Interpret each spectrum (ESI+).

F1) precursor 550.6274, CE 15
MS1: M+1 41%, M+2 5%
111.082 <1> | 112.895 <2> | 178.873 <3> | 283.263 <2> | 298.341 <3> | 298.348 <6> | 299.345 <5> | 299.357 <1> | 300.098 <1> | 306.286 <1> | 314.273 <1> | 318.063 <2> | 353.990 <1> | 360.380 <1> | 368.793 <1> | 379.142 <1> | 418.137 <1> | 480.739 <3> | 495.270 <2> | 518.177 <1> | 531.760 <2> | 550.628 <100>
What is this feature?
Best ion formula, uncertain: C38H80N+. RT = 1375 s

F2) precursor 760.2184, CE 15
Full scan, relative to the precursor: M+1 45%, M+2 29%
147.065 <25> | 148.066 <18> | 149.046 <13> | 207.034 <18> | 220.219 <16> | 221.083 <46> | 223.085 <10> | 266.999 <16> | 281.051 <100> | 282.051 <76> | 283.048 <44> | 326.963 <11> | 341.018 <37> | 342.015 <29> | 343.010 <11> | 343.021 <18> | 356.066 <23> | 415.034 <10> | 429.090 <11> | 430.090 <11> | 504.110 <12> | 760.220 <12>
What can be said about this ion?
Likely siloxane background ion. (p = 0.95). RT = 1381 s

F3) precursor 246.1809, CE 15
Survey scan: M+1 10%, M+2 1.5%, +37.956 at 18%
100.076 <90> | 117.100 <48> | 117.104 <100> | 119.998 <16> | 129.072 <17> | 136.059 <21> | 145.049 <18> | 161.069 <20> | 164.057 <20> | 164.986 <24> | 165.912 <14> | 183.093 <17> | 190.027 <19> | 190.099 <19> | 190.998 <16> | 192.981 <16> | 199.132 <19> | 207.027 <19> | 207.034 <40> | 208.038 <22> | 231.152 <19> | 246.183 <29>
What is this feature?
No annotation. RT = 1382 s

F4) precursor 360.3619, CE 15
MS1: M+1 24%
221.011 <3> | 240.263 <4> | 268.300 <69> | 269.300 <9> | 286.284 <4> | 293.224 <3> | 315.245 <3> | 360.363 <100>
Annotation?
Tentatively Cetalkonium, CCCCCCCCCCCCCCCC[N+](C)(C)Cc1ccccc1 or a related isomer (C25H46N, [M]+). Likely class: Benzene and substituted derivatives. (p = 0.58). RT = 1384 s.
Structure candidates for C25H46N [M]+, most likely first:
  Cetalkonium, CCCCCCCCCCCCCCCC[N+](C)(C)Cc1ccccc1: 58%
  benzyl-diethyl-tetradecylazanium, CCCCCCCCCCCCCC[N+](CC)(CC)Cc1ccccc1: 4%
  other: 38%
Assigned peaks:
  360.363 C25H46N+ (precursor)
  268.300 C18H38N+ (loss of C7H8)

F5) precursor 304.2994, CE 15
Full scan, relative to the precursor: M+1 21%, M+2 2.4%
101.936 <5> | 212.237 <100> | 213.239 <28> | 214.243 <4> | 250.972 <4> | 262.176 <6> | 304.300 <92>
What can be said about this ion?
Tentatively Benzododecinium, CCCCCCCCCCCC[N+](C)(C)Cc1ccccc1 or a related isomer (C21H38N, [M]+). Likely class: Benzene and substituted derivatives. (p = 0.58). RT = 1388 s.
Structure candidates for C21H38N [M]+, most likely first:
  Benzododecinium, CCCCCCCCCCCC[N+](C)(C)Cc1ccccc1: 58%
  other: 42%
Assigned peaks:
  304.300 C21H38N+ (precursor)
  212.237 C14H30N+ (loss of C7H8)

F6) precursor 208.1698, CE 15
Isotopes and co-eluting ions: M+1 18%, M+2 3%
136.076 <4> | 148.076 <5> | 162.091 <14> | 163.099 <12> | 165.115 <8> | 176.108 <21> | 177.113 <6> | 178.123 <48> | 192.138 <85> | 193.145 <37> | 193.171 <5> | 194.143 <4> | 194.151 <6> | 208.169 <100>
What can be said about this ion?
Best ion formula, uncertain: C13H22NO+. (p = 0.57). RT = 1393 s.
Structure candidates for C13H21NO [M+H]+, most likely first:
  CC(C)(C)c1ccc(O)c(C(C)(C)C)n1 (in silico): 13%
  other: 87%
Assigned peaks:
  208.169 C13H22NO+ (precursor)
  192.138 C12H18NO+ (loss of CH4)
  178.123 C11H16NO+ (loss of C2H6)
  136.076 C8H10NO+ (loss of C5H12)

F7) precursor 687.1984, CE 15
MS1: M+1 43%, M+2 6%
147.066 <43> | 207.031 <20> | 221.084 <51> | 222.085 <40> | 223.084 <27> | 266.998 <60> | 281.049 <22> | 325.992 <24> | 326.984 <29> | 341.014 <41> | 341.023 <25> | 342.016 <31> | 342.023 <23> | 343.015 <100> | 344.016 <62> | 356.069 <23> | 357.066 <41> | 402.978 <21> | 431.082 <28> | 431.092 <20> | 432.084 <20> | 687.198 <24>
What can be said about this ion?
Likely siloxane background ion. This scan alone may not settle the call. (p = 0.93). RT = 1400 s

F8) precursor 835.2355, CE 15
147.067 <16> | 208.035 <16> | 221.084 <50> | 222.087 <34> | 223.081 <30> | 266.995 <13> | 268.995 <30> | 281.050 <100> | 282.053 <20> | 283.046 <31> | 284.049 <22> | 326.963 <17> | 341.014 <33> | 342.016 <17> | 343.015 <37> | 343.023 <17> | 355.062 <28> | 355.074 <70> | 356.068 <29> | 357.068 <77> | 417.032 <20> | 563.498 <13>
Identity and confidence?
Likely siloxane background ion. (p = 0.95) The spectrum may be mixed. RT = 1403 s

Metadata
Instrument: Waters SYNAPT G2-S
